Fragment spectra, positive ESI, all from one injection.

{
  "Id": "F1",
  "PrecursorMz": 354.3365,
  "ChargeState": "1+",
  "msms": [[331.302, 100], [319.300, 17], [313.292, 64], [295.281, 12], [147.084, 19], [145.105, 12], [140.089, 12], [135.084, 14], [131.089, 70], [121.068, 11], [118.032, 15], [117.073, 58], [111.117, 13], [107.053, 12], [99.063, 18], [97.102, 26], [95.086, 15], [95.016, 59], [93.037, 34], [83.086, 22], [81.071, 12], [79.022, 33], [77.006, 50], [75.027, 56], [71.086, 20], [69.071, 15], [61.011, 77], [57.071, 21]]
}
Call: Ion formula probably C22H44NO2+. This ion alone may not settle the call. Much of the strong signal is not assigned to this ion. tR 17.6 min.

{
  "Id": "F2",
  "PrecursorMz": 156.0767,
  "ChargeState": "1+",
  "msms": [[156.077, 4, "precursor"], [139.123, 5], [115.106, 5], [115.087, 2], [115.051, 4, "C4H7N2O2+ loss of C2H3N"], [114.103, 4], [114.067, 7, "C4H8N3O+ loss of C2H2O"], [113.107, 5], [113.091, 2], [113.071, 3], [112.087, 6, "C5H10N3+ loss of CO2"], [111.092, 3], [110.072, 100, "C5H8N3+ loss of CH2O2"], [98.097, 11], [97.076, 7, "C5H9N2+ loss of CHNO2"], [96.081, 2], [95.061, 2], [85.077, 3], [85.040, 4, "C3H5N2O+ loss of C3H5NO"], [84.056, 11, "C3H6N3+ loss of C3H4O2"], [72.081, 4], [71.061, 2], [70.066, 4], [69.045, 37, "C3H5N2+ loss of C3H5NO2"], [68.050, 6, "C4H6N+ loss of C2H4N2O2"], [60.045, 2], [59.061, 4, "C2H7N2+ loss of C4H3NO2"], [56.050, 2]]
}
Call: Ion C6H10N3O2+, likely [M+H]+ of C6H9N3O2; structure open. tR 17.6 min.
Ranked candidates for C6H9N3O2 [M+H]+: 13% histidine, NC(Cc1c[nH]cn1)C(=O)O | 7% 3-(1-Pyrazolyl)-alanine, NC(Cn1cccn1)C(=O)O | 7% 2-(pyrazol-1-ylamino)propanoic acid, CC(Nn1cccn1)C(=O)O | 73% something else

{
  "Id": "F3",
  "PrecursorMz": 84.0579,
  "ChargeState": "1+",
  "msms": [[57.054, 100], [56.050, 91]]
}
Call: Ion C3H6N3+, likely [M+H]+ of C3H5N3; structure open. tR 17.6 min.

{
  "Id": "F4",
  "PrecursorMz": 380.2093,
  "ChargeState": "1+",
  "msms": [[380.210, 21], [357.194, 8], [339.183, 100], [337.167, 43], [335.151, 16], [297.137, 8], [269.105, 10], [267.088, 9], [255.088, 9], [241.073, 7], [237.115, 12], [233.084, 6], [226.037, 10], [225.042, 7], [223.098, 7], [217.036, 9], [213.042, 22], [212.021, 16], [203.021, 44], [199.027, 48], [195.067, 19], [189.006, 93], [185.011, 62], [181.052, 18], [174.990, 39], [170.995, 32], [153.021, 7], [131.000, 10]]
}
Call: Likely metal adduct ion. tR 17.6 min.

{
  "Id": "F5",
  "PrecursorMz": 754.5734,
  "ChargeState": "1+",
  "msms": [[613.555, 100, "C41H73O3+"], [330.279, 7], [287.236, 2], [269.226, 3], [216.846, 3], [203.179, 3], [184.073, 4, "C5H15NO4P+"], [183.210, 2], [169.195, 2], [164.008, 3], [133.101, 2], [131.086, 2], [127.148, 2], [119.086, 2], [113.133, 3], [105.070, 2], [99.117, 5, "C7H15+"], [95.086, 2], [93.070, 2], [91.055, 2], [85.102, 41, "C6H13+"], [83.086, 2], [81.070, 2], [75.045, 5, "C3H7O2+"], [71.086, 47, "C5H11+"], [67.055, 4], [57.071, 47, "C4H9+"], [57.034, 18, "C3H5O+"]]
}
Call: Ion formula probably C43H81NO7P+. Likely class: Glycerophospholipids. tR 17.7 min.

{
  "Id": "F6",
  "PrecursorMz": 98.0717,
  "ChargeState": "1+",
  "msms": [[98.072, 100, "precursor"], [93.999, 1], [82.946, 1], [81.972, 1], [81.070, 1], [81.045, 15, "C4H5N2+ loss of NH3"], [76.010, 1], [71.069, 3], [71.061, 7, "C3H7N2+ loss of HCN"], [70.066, 6], [68.050, 1], [64.917, 1], [57.045, 33, "C2H5N2+ loss of C2H3N"], [56.050, 7, "C3H6N+ loss of CH2N2"], [54.034, 4, "C3H4N+ loss of CH4N2"]]
}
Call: Ion formula probably C4H8N3+. tR 17.7 min.

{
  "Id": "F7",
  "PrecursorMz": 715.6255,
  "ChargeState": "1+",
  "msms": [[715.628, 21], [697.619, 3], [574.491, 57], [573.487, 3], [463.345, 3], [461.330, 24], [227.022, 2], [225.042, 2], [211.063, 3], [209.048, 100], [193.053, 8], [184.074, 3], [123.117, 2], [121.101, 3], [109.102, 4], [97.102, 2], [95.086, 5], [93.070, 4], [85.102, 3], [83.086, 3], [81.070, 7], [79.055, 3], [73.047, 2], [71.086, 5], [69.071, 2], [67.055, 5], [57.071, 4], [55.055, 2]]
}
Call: Low-mass fragments fit 95.086 C7H11+, 81.070 C6H9+. Candidate ion formulas, none certain: C45H84N2O2P+ (94% of fragment height). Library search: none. tR 17.7 min.

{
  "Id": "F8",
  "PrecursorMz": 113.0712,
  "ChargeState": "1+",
  "msms": [[113.071, 48, "precursor"], [100.021, 3], [99.006, 3], [96.081, 32], [95.061, 27, "C5H7N2+ loss of H2O"], [90.001, 15], [89.002, 4], [87.060, 3], [86.060, 3], [85.076, 6, "C4H9N2+ loss of CO"], [83.061, 100, "C4H7N2+ loss of CH2O"], [81.045, 10, "C4H5N2+ loss of CH4O"], [80.996, 5], [74.912, 3], [72.082, 3], [72.045, 11, "C3H6NO+ loss of C2H3N"], [71.069, 5], [71.061, 20, "C3H7N2+ loss of C2H2O"], [70.066, 31, "C4H8N+ loss of HNCO"], [68.050, 4, "C4H6N+ loss of CH3NO"], [60.045, 19, "C2H6NO+ loss of C3H3N"], [58.066, 9, "C3H8N+ loss of C2HNO"], [56.050, 7, "C3H6N+ loss of C2H3NO"], [54.035, 25, "C3H4N+ loss of C2H5NO"]]
}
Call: Ion C5H9N2O+, likely [M+H]+ of C5H8N2O; structure open. tR 17.7 min.
Ranked candidates for C5H8N2O [M+H]+: 13% 3-(2-oxoethylamino)propanenitrile, N#CCCNCC=O | 9% 2H-pyrimidin-1-ylmethanol, OCN1C=CC=NC1 | 78% something else

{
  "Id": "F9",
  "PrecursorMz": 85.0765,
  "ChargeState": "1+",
  "msms": [[85.077, 100, "precursor"], [68.050, 15, "C4H6N+ loss of NH3"], [58.066, 10, "C3H8N+ loss of HCN"], [58.029, 3], [57.045, 2, "C2H5N2+ loss of C2H4"], [53.017, 2], [52.918, 1], [50.964, 1]]
}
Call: Ion C4H9N2+, likely [M+H]+ of C4H8N2; structure open. tR 17.7 min.

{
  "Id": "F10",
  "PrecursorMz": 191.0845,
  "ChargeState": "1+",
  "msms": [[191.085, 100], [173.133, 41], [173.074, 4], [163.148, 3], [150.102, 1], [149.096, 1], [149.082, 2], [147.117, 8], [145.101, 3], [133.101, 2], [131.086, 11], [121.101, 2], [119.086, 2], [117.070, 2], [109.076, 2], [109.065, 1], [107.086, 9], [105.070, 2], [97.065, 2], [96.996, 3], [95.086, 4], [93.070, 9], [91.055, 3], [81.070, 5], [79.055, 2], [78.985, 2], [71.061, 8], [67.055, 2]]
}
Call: Precursor loses H2O to 173.074. Low-mass fragments fit 95.086 C7H11+, 91.055 C7H7+, 81.070 C6H9+, 71.061 C3H7N2+. No confident formula. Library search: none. tR 17.8 min.

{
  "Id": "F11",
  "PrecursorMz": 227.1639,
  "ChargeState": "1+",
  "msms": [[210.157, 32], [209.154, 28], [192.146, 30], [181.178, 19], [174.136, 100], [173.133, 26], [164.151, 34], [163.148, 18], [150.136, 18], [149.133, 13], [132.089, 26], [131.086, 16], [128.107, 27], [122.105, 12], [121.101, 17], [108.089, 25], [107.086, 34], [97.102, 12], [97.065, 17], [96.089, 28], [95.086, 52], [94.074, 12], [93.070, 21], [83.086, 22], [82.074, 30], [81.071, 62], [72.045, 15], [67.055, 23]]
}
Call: Ion formula C13H23O3+; adduct and structure open. tR 17.8 min.

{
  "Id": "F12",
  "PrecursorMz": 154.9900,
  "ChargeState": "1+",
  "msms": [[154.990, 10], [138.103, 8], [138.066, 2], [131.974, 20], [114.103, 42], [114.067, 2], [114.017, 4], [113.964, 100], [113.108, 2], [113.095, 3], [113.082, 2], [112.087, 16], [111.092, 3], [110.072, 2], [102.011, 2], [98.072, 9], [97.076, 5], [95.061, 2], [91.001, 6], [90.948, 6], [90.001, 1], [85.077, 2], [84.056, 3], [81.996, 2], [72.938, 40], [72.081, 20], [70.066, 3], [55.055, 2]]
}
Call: Probably not a sample metabolite as such: iron adduct ion, FeC4H7N2O+. tR 17.8 min.

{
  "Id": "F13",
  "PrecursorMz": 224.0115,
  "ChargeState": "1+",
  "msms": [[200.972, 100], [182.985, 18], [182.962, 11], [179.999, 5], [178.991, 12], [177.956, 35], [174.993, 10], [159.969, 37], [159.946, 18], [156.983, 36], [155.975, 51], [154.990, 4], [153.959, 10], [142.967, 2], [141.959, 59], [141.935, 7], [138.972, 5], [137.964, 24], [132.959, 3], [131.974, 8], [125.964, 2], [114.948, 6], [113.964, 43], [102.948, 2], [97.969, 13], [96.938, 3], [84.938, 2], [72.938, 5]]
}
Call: Likely inorganic or metal-containing ion. tR 17.8 min.

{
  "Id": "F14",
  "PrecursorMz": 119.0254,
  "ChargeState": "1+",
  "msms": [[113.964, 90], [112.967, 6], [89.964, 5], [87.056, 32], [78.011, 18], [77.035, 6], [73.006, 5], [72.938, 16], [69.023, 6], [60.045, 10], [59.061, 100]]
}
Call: Likely inorganic or metal-containing ion. This scan alone may not settle the call. tR 17.8 min.

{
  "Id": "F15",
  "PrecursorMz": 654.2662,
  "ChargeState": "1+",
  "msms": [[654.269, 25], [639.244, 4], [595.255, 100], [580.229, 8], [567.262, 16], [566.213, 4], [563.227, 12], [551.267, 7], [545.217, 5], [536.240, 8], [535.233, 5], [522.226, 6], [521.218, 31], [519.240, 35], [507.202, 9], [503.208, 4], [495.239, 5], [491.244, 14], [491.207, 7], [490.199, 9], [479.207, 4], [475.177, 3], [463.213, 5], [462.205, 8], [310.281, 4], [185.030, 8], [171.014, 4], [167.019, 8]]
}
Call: Candidate ion formulas, none certain: C33H40N3O11+ (96% of fragment height). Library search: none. tR 17.9 min.

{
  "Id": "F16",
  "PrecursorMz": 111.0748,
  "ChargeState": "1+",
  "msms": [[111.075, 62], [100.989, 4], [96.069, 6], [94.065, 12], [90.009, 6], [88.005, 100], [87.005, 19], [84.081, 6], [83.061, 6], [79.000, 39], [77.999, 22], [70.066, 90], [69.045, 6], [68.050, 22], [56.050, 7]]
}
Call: Ion formula probably C5H8N3+. The selected precursor is its M+1 isotope peak. tR 17.9 min.

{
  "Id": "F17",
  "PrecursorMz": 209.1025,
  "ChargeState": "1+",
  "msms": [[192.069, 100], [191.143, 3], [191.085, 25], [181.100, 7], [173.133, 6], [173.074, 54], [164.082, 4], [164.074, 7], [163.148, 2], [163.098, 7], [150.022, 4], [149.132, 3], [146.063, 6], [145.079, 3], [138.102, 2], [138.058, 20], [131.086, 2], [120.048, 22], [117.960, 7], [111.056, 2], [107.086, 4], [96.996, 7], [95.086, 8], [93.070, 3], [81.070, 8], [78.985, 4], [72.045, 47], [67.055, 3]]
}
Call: Low-mass fragments fit 72.045 C3H6NO+. No confident formula. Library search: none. tR 17.9 min.

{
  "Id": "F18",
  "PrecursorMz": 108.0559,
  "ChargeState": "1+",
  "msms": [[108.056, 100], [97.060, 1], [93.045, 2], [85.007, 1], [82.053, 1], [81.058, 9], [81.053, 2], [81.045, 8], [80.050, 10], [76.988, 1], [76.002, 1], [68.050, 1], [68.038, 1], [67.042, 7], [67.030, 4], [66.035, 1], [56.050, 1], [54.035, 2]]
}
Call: Ion formula C5H6N3+; adduct and structure open. tR 17.9 min.

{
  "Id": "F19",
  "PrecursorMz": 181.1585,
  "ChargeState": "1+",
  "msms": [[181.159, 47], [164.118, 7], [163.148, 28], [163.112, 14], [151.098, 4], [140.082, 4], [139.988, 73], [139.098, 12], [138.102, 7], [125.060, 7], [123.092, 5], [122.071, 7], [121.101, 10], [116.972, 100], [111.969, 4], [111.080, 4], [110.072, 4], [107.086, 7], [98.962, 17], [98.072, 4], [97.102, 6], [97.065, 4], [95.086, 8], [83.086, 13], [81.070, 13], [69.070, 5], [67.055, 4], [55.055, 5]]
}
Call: Ion formula C12H21O+; adduct and structure open. Much of the strong signal is not assigned to this ion. tR 17.9 min.

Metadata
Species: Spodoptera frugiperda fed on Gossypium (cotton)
Instrument: Q Exactive
Preparation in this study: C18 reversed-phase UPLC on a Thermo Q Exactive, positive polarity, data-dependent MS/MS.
Material: larval midgut content
Method: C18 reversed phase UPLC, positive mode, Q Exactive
Study: Massive Cotton pos gutcontent faeces
Repository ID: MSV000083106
